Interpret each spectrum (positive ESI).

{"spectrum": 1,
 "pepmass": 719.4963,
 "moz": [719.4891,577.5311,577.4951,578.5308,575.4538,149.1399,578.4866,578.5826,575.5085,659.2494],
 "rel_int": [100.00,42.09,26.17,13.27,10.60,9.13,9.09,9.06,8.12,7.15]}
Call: Small ions: 149.1399 C5H17N4O+. Eluted at 7.7 min.

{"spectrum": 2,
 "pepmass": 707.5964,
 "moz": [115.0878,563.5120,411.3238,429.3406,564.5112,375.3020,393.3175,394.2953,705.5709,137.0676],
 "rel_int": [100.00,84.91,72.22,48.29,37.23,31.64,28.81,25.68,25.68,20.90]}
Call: Small ions: 115.0878 C5H11N2O+. Eluted at 7.8 min.

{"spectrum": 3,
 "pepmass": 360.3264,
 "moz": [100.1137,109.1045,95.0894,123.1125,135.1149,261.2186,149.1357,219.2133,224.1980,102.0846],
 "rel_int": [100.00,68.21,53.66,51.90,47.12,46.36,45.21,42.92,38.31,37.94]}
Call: Tentative composition C24H42NO+. Much of the strong signal is not assigned to this ion. Eluted at 7.9 min.

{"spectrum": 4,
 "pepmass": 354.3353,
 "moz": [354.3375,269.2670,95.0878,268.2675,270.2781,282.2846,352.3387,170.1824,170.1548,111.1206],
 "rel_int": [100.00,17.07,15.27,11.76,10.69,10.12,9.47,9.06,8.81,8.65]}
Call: Small ions: 170.1548 C10H20NO+. Eluted at 8.4 min.

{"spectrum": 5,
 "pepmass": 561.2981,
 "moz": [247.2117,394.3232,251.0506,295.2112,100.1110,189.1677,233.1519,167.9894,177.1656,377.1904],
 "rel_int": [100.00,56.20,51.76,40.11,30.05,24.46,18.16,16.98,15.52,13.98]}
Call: Small ions: 100.1110 C6H14N+. Eluted at 8.7 min.

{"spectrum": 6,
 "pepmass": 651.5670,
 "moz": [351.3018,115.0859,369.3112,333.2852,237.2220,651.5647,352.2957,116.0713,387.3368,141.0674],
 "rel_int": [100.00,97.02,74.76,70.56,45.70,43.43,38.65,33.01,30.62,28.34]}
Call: Tentative composition C39H75N2O5+. This scan alone may not settle the call. Estimated probability 0.72. Eluted at 9.1 min.
Ranked candidates for C39H74N2O5 [M+H]+: CCCCCCCCC=CCCCCCCCC(=O)OC(CCCCCCCCCCCCC)CC(=O)NC(CCCN)C(=O)O (in silico), p=6%; CCCCCCCCC=CCCCCCCCC(=O)OC(CCCCCCCC)CCCCCCC(=O)NC(CCCN)C(=O)O, p=4%; not listed, p=90%
Peak assignments: 115.0859 C5H11N2O+; 116.0713 C5H10NO2+; 237.2220 C16H29O+; 369.3112 C21H41N2O3+; 651.5647 C39H75N2O5+ (precursor)

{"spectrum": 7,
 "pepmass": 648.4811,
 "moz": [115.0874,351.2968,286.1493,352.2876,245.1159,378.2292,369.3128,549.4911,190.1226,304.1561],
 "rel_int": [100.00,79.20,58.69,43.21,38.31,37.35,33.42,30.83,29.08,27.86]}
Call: Small ions: 115.0874 C5H11N2O+. Eluted at 9.3 min.

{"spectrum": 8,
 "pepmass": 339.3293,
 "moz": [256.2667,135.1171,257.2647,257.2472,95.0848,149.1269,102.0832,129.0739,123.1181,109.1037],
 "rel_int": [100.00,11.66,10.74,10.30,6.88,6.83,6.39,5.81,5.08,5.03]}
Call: Small ions: 135.1171 C10H15+, 123.1181 C9H15+. Eluted at 9.3 min.

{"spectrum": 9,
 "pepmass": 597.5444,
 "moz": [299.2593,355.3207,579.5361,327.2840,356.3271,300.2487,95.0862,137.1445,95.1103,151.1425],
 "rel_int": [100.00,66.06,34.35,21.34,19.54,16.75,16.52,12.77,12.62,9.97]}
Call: Tentative composition C37H73O5+. Eluted at 9.9 min.
Peak assignments: 95.0862 C7H11+; 299.2593 C18H35O3+; 355.3207 C22H43O3+; 579.5361 C37H71O4+

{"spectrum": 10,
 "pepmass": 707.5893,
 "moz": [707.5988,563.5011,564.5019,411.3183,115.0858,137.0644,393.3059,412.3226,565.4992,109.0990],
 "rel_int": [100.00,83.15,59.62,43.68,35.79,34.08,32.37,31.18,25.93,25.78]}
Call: Small ions: 115.0858 C5H11N2O+. Eluted at 9.9 min.

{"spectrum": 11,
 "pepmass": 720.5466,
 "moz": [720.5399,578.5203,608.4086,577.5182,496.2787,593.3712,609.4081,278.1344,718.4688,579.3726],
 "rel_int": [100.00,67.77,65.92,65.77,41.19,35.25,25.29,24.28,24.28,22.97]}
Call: No annotation. Eluted at 9.9 min.

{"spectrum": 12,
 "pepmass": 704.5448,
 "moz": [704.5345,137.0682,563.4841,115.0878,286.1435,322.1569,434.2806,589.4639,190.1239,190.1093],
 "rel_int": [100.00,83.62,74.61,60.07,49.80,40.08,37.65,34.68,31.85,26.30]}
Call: Small ions: 115.0878 C5H11N2O+. Eluted at 10.2 min.

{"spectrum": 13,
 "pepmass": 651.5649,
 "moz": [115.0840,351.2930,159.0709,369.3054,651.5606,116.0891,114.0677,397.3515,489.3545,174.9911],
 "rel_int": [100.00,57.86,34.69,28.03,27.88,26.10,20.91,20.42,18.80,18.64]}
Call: Not annotated. Eluted at 10.3 min.

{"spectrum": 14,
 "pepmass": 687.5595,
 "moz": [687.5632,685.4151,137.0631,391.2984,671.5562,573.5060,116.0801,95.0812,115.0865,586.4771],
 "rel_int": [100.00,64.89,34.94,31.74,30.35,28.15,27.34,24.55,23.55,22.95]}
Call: Tentative composition C40H76N2NaO5+. Another ion of the same compound would help confirm this. Eluted at 10.3 min.

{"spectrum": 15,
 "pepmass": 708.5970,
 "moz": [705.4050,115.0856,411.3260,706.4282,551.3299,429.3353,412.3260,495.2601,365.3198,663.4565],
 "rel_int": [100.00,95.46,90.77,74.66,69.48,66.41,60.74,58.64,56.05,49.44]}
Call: Small ions: 115.0856 C5H11N2O+. Eluted at 10.3 min.

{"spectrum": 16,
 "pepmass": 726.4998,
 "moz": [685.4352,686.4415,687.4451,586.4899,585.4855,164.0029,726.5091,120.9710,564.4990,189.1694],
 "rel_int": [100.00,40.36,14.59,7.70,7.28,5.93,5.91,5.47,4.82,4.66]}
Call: Tentative composition C38H74NNaO8P+. Much of the strong signal is not assigned to this ion. Eluted at 10.5 min.

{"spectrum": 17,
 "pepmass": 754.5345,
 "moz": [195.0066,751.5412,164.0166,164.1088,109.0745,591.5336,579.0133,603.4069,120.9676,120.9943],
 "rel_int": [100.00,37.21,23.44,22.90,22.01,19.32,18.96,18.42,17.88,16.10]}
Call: Tentative composition C40H78NNaO8P+. Eluted at 10.7 min.

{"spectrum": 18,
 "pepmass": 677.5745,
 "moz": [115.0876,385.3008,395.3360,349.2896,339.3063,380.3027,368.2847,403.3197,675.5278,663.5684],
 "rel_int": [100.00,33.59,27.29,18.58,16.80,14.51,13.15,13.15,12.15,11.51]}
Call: Small ions: 115.0876 C5H11N2O+. Eluted at 11.0 min.

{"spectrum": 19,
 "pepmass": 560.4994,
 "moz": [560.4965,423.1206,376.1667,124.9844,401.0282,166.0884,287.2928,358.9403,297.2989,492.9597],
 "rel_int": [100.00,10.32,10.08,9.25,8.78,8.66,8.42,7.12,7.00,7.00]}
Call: Ion formula C34H67NNaO3+; adduct and structure open. Another ion of the same compound would help confirm this. Eluted at 11.0 min.

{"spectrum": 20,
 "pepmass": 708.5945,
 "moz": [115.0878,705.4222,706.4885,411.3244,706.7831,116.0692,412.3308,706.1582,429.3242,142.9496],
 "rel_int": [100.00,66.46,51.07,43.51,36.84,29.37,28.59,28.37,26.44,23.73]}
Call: Small ions: 116.0692 C5H10NO2+, 115.0878 C5H11N2O+. Eluted at 11.0 min.

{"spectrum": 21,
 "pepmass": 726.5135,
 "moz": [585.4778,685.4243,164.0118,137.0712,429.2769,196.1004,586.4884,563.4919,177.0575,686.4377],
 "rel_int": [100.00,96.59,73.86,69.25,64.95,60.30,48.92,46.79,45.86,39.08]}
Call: Unassigned. Eluted at 11.0 min.

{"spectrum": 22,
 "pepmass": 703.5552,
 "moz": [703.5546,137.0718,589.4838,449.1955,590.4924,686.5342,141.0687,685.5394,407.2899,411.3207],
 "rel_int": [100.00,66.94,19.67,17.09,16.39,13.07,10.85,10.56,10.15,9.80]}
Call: Unassigned. Eluted at 11.6 min.

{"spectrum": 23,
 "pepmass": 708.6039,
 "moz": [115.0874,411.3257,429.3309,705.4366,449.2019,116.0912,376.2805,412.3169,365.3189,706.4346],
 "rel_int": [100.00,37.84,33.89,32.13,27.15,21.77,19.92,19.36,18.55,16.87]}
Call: Small ions: 115.0874 C5H11N2O+. Eluted at 11.7 min.

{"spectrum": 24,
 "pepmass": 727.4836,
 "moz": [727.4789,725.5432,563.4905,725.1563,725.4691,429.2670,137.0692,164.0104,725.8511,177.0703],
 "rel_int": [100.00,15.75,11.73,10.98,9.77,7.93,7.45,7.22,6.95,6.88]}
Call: No annotation. Eluted at 11.7 min.

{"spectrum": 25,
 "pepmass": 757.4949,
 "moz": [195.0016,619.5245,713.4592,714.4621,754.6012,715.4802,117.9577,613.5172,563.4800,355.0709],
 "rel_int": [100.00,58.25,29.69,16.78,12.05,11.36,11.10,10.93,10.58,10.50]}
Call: Tentative composition C39H75NaO10P+. Eluted at 11.8 min.
Peak assignments: 195.0016 C3H9NaO6P+; 613.5172 C38H70NaO4+; 619.5245 C37H72NaO5+

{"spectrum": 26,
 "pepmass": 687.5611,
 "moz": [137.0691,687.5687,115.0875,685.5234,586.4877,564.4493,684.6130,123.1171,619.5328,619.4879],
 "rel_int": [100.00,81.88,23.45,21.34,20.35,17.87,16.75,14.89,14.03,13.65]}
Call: Tentative composition C40H76N2NaO5+. Another ion of the same compound would help confirm this. Estimated probability 0.59. Eluted at 12.1 min.
Peak assignments: 115.0875 C5H11N2O+; 123.1171 C9H15+; 137.0691 C5H10N2NaO+; 687.5687 C40H76N2NaO5+ (precursor)

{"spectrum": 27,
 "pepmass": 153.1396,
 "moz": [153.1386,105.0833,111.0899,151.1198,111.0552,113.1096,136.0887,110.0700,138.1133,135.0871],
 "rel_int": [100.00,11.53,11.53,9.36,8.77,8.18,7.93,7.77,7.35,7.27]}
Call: Ion formula C9H17N2+; adduct and structure open. This scan alone may not settle the call. Eluted at 12.2 min.

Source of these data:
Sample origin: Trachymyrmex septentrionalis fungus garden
Acquired on: maXis
This injection: method: reverse phase C18, ESI positive, maXis Q-TOF; extract: dichloromethane-methanol 2:1; latitude and longitude as deposited: 34.68 N, 78.60 W; material: fungus garden
Data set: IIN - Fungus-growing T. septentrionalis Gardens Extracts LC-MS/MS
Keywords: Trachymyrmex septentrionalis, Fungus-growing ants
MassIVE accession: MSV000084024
